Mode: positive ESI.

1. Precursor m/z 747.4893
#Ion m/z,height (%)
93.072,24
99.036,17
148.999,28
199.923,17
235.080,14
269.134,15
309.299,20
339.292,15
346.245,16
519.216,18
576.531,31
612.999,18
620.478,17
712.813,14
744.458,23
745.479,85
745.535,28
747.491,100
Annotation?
Best ion formula, uncertain: C41H73NaO8P+. Another ion of the same compound would help confirm this. RT 11.4 min.

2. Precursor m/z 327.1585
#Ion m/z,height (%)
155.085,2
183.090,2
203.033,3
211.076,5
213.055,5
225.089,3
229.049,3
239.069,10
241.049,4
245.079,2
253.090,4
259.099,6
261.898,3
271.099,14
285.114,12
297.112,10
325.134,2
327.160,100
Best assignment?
The ion is C20H23O4+. A better scan would help confirm this. RT 12.1 min.

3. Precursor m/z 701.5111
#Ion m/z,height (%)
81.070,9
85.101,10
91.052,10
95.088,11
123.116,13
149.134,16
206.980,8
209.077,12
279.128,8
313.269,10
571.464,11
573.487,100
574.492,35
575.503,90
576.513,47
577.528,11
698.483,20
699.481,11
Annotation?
Likely 1-palmitoyl-2-linoleoyl-glycero-3-phosphoethanol, CCCCCC=CCC=CCCCCCCCC(=O)OC(COC(=O)CCCCCCCCCCCCCCC)COP(=O)(O)OCC or a close isomer (C39H73O8P, [M+H]+). Class: Glycerophospholipids. RT 12.2 min.
Chance of each structure for C39H73O8P [M+H]+: 1-palmitoyl-2-linoleoyl-glycero-3-phosphoethanol, CCCCCC=CCC=CCCCCCCCC(=O)OC(COC(=O)CCCCCCCCCCCCCCC)COP(=O)(O)OCC: 0.21; CCCCCC=CCC=CCCCCCCCC(=O)OCC(COP(=O)(O)OCC)OC(=O)CCCCCCCCCCCCCCC: 0.05; CCCCCCCC=CCCCCCCCC(=O)OCC(COP(=O)(O)OCC)OC(=O)CCCCCCCC=CCCCCCCC: 0.05; CCCCCC=CCCCCCCCC(=O)OCC(COP(=O)(O)OCC)OC(=O)CCCCCCCC=CCCCCCCCCC: 0.04; CCCCC=CCC=CCCCCCCCC(=O)OC(COC(=O)CCCCCCCCCCCCCCCC)COP(=O)(O)OCC: 0.03; none of these: 0.62
Peaks: 576.513: C37H68O4+•; 575.503: C37H67O4+; 573.487: C37H65O4+; 123.116: C9H15+; 85.101: C6H13+; 81.070: C6H9+

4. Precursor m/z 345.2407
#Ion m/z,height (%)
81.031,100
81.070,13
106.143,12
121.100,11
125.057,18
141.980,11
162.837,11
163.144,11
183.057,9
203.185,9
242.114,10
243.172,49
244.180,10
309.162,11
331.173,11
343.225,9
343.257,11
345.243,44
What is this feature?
Best ion formula, uncertain: C20H34NaO3+. RT 11.6 min.
Peaks: 345.243: precursor; 243.172: C15H24NaO+; 125.057: C5H10NaO2+; 121.100: C9H13+; 81.070: C6H9+; 81.031: C3H6NaO+

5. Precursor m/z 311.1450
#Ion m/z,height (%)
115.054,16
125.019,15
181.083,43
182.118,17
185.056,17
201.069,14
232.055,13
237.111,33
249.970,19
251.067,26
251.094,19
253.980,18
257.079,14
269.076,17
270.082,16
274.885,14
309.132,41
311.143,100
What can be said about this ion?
By mass alone: 115.054 C9H7+. RT 11.9 min.

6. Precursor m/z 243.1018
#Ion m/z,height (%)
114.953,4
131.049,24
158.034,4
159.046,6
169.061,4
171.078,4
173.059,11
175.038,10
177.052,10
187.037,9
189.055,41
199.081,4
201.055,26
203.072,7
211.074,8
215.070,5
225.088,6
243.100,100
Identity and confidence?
The ion is C15H15O3+. A better scan would help confirm this. RT 11.5 min.
Chance of each structure for C15H16O4 [M+H-H2O]+: Auraptenol, C=C(C)C(O)Cc1c(OC)ccc2ccc(=O)oc12: 0.13; Micromarin F, COc1ccc2ccc(=O)oc2c1CC=C(C)CO: 0.05; none of these: 0.82
Peaks: 243.100: precursor; 215.070: C13H11O3+ (loss of C2H4); 201.055: C12H9O3+ (loss of C3H6); 189.055: C11H9O3+ (loss of C4H6); 175.038: C10H7O3+ (loss of C5H8); 173.059: C11H9O2+ (loss of C4H6O); 131.049: C9H7O+

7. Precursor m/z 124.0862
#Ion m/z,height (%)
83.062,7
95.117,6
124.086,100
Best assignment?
Reads as inorganic or metal-containing ion. A better scan would help confirm this. RT 11.9 min.

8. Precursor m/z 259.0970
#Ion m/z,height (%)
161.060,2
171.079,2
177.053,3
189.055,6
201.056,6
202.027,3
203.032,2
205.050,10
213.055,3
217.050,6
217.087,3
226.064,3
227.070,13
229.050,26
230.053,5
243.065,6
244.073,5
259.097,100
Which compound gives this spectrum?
Likely formula C15H14O4 ([M+H]+, ion C15H15O4+). Class: Coumarins and derivatives. RT 12.0 min.
Chance of each structure for C15H14O4 [M+H]+: Xanthoxyletin, COc1c2c(cc3oc(=O)ccc13)OC(C)(C)C=C2: 0.24; 5-Methoxyseselin, COc1cc2c(c3oc(=O)ccc13)C=CC(C)(C)O2: 0.07; none of these: 0.69
Peaks: 259.097: precursor; 244.073: C14H12O4+•; 243.065: C14H11O4+ (loss of CH4); 229.050: C13H9O4+ (loss of C2H6); 227.070: C14H11O3+ (loss of CH4O); 217.087: C13H13O3+ (loss of C2H2O); 217.050: C12H9O4+ (loss of C3H6); 213.055: C13H9O3+ (loss of C2H6O); 202.027: C11H6O4+•; 189.055: C11H9O3+ (loss of C4H6O); 171.079: C12H11O+ (loss of C3H4O3); 161.060: C10H9O2+ (loss of C5H6O2)

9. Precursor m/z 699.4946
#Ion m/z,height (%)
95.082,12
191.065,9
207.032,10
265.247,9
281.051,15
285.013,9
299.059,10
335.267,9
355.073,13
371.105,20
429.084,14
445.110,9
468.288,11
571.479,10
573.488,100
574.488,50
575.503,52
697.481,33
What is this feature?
Candidate ion formulas, none certain: C41H67N2O7+ (score 0.17, explains 72%). RT 11.8 min.

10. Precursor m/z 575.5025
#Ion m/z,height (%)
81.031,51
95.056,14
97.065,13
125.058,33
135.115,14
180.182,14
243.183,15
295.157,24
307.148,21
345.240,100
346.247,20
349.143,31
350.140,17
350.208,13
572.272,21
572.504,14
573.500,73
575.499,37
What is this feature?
Best ion formula, uncertain: C37H67O4+. A better scan would help confirm this. Much of the strong signal is not assigned to this ion. RT 12.3 min.

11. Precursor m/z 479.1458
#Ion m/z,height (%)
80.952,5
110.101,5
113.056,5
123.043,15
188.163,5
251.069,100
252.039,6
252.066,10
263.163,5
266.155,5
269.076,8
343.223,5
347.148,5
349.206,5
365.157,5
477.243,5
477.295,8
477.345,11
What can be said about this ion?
The ion is C28H24NaO6+. A better scan would help confirm this. RT 12.2 min.
Peaks: 251.069: C16H11O3+; 113.056: C4H10NaO2+

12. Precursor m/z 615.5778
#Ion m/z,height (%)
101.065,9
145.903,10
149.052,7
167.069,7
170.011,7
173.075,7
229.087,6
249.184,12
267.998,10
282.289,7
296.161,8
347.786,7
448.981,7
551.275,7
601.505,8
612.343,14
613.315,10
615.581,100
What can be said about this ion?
Best ion formula, uncertain: C38H76N2NaO2+. Another ion of the same compound would help confirm this. RT 12.2 min.

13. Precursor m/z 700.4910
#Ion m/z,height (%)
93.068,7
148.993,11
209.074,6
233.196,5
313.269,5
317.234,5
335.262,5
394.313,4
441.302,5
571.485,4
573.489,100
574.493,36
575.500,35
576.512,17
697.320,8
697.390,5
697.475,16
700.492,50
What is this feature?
Probably PA 35:4, C38H67O8P, as [M+NH4]+. RT 11.6 min.
Peaks: 700.492: precursor; 575.500: C37H67O4+; 573.489: C37H65O4+; 571.485: C34H68O4P+

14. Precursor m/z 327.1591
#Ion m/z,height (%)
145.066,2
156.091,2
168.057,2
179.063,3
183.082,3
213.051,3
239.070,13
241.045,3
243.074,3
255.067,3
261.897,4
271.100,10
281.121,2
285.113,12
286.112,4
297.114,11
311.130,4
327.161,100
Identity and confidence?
Best ion formula, uncertain: C20H23O4+. RT 11.5 min.

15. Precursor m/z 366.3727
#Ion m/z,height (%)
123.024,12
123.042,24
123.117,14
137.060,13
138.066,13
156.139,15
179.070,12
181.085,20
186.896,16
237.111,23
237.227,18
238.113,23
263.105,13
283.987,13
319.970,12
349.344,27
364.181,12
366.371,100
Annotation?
Best ion formula, uncertain: C24H48NO+. Much of the strong signal is not assigned to this ion. RT 12.2 min.

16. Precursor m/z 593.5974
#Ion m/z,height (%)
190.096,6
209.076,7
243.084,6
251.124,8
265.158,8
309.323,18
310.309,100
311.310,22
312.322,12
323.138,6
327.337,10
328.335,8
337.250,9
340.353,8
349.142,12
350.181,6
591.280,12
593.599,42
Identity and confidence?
[M+H]+ of C38H76N2O2; a weak lead is CCCCCCCCCCCCCCCCCC(=O)NCCNC(=O)CCCCCCCCCCCCCCCCC or something close to it. Class: Fatty Acyls. RT 12.2 min.
Chance of each structure for C38H76N2O2 [M+H]+: CCCCCCCCCCCCCCCCCC(=O)NCCNC(=O)CCCCCCCCCCCCCCCCC: 0.51; CC(C)CCCCCCCCCCCCCCC(=O)NCCNC(=O)CCCCCCCCCCCCCCC(C)C: 0.09; none of these: 0.40
Peaks: 593.599: precursor; 327.337: C20H43N2O+; 310.309: C20H40NO+

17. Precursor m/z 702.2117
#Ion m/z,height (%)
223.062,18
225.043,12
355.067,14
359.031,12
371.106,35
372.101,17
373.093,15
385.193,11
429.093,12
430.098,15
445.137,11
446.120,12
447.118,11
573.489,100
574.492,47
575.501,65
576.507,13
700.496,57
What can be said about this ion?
Reads as siloxane background ion. A better scan would help confirm this. RT 11.8 min.

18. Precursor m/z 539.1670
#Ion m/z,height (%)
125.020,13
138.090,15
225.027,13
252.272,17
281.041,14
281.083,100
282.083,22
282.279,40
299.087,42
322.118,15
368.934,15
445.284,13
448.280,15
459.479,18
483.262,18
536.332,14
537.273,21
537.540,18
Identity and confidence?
The ion is C30H28NaO8+. A better scan would help confirm this. Much of the strong signal is not assigned to this ion. RT 11.6 min.

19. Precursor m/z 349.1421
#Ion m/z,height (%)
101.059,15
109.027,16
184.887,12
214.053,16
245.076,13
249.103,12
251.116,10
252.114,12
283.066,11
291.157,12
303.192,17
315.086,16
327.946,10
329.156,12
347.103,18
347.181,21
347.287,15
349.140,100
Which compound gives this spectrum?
Best ion formula, uncertain: C20H22NaO4+. Another ion of the same compound would help confirm this. RT 11.5 min.

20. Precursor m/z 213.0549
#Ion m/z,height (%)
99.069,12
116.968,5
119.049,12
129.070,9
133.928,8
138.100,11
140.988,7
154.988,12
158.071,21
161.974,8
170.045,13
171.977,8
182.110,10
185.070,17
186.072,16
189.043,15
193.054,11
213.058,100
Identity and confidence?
Unassigned. RT 11.9 min.

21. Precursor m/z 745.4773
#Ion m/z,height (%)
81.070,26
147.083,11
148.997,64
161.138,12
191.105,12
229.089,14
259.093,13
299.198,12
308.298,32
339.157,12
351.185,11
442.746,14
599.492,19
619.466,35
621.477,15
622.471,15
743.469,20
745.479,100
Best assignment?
Best ion formula, uncertain: C41H71NaO8P+. RT 11.6 min.

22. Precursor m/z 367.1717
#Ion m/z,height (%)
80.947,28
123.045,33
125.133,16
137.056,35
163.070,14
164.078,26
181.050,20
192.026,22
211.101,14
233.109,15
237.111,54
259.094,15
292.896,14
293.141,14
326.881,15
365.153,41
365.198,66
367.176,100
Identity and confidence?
By mass alone: 125.133 C9H17+. RT 12.2 min.

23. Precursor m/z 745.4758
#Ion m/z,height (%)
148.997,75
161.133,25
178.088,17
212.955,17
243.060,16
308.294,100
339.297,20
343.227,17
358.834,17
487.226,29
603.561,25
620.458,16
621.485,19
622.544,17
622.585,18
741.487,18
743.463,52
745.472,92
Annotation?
Best ion formula, uncertain: C41H71NaO8P+. A better scan would help confirm this. RT 12.1 min.

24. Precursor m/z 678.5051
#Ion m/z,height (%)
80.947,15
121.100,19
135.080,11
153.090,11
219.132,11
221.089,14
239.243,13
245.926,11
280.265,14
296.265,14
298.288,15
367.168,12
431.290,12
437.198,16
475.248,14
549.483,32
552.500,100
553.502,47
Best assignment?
Best ion formula, uncertain: C36H73NO8P+. A better scan would help confirm this. RT 11.5 min.

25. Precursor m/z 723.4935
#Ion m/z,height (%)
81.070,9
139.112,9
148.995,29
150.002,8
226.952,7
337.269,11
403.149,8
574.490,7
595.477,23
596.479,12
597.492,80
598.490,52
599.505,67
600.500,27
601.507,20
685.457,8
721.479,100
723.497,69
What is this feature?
Likely formula C41H71O8P ([M+H]+, ion C41H72O8P+). RT 11.9 min.

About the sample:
MS platform: maXis 4G
Run type: blank
Method: maXis 4G LC-MS
Data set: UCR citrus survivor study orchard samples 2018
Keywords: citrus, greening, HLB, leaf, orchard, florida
